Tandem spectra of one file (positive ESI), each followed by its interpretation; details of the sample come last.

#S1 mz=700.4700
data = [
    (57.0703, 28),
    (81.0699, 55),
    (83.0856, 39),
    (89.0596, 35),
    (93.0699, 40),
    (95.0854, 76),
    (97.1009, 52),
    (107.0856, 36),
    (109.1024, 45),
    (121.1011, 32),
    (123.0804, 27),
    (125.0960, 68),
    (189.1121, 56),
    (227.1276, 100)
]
Fragments with one fitting formula: 121.1011 C9H13+, 109.1024 C8H13+, 107.0856 C8H11+, 97.1009 C7H13+, 95.0854 C7H11+, 93.0699 C7H9+, 89.0596 C4H9O2+, 83.0856 C6H11+, 81.0699 C6H9+, 57.0703 C4H9+. Formula: undetermined. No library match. RT = 334 s

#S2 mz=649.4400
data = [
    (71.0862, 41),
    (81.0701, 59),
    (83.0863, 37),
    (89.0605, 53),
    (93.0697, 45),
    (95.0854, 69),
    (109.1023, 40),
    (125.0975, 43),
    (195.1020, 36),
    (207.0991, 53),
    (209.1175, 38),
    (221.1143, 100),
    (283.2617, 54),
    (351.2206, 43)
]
Fragments with one fitting formula: 109.1023 C8H13+, 95.0854 C7H11+, 93.0697 C7H9+, 89.0605 C4H9O2+, 83.0863 C6H11+, 81.0701 C6H9+, 71.0862 C5H11+. Formula: undetermined. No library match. RT = 334 s

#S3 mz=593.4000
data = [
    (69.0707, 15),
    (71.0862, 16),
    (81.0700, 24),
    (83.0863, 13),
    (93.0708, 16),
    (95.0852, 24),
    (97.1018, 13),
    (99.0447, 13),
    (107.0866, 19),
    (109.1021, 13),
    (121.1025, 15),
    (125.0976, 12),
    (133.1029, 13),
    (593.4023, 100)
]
Fragments with one fitting formula: 109.1021 C8H13+, 107.0866 C8H11+, 99.0447 C5H7O2+, 97.1018 C7H13+, 95.0852 C7H11+, 93.0708 C7H9+, 83.0863 C6H11+, 81.0700 C6H9+, 71.0862 C5H11+, 69.0707 C5H9+. Formula: undetermined. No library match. RT = 335 s

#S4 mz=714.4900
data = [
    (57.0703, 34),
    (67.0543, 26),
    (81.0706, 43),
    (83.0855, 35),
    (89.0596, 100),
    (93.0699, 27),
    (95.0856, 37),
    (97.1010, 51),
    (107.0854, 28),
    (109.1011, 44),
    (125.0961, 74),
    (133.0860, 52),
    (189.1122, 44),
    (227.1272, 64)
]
Fragments with one fitting formula: 109.1011 C8H13+, 107.0854 C8H11+, 97.1010 C7H13+, 95.0856 C7H11+, 93.0699 C7H9+, 89.0596 C4H9O2+, 83.0855 C6H11+, 81.0706 C6H9+, 67.0543 C5H7+, 57.0703 C4H9+. Formula: undetermined. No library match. RT = 335 s

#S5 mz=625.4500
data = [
    (71.0857, 52, "C5H11+"),
    (81.0698, 84, "C6H9+"),
    (93.0699, 56, "C7H9+"),
    (95.0854, 100, "C7H11+"),
    (99.0440, 49, "C5H7O2+"),
    (107.0857, 68, "C8H11+"),
    (109.1022, 62, "C8H13+"),
    (119.0857, 49, "C9H11+"),
    (121.1013, 71, "C9H13+"),
    (123.0804, 52, "C8H11O+"),
    (135.1172, 44, "C10H15+"),
    (151.1121, 49, "C10H15O+"),
    (153.0930, 49),
    (293.1785, 66)
]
Best ion formula, uncertain: C32H65O11+. This ion alone may not settle the call. Estimated probability 0.81. RT = 335 s

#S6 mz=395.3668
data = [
    (57.0703, 33, "C4H9+"),
    (69.0701, 26, "C5H9+"),
    (71.0857, 35, "C5H11+"),
    (81.0699, 81, "C6H9+"),
    (83.0855, 24, "C6H11+"),
    (85.1011, 25, "C6H13+"),
    (95.0854, 45, "C7H11+"),
    (105.0698, 25, "C8H9+"),
    (107.0854, 25, "C8H11+"),
    (133.1012, 50, "C10H13+"),
    (145.1012, 77, "C11H13+"),
    (147.1168, 45, "C11H15+"),
    (159.1166, 69, "C12H15+"),
    (395.3668, 100, "C29H47+ (precursor)")
]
Likely formula C29H50O2 ([M+H-2H2O]+, ion C29H47+). Class: Steroids and steroid derivatives. Estimated probability 0.86. RT = 335 s

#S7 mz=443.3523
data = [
    (57.0703, 15, "C4H9+"),
    (69.0701, 12, "C5H9+"),
    (71.0857, 14, "C5H11+"),
    (81.0699, 13, "C6H9+"),
    (83.0856, 11, "C6H11+"),
    (85.1011, 11, "C6H13+"),
    (95.0854, 17, "C7H11+"),
    (97.1010, 9, "C7H13+"),
    (109.1011, 9, "C8H13+"),
    (183.1170, 9, "C14H15+"),
    (239.1790, 16, "C18H23+"),
    (257.1894, 8, "C18H25O+"),
    (425.3405, 10, "C29H45O2+ (loss of H2O)"),
    (443.3517, 100, "C29H47O3+ (precursor)")
]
Likely formula C29H46O3 ([M+H]+, ion C29H47O3+). A better scan would help confirm this. Estimated probability 0.78. RT = 335 s.
Candidates for C29H46O3 [M+H]+, with the chance of each: C=C(C)C1CCC2(C)CCC3(C)C(CCC4C5(C)C(O)OC(=O)C(C)(C)C5CCC43C)C12, p=0.08; CC1(C)CCC23CCC4C5(C)CCC6C(C)(C)C(O)CCC6(C)C5CCC4(OC2=O)C3C1, p=0.03; not listed, p=0.89

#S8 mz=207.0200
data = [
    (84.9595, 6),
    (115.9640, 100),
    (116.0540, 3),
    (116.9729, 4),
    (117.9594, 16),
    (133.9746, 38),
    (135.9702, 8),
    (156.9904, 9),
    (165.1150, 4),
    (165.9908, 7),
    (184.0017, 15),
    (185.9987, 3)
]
Likely inorganic or metal-containing ion. A better scan would help confirm this. Estimated probability 0.75. RT = 336 s

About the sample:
Species: Homo sapiens
Instrument: Q Exactive
Preparation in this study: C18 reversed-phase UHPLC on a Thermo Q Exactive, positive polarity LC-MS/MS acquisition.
Material: feces
Method: C18 RP-UHPLC, positive mode, Q Exactive
Dataset: ONR HumanStudy
Repository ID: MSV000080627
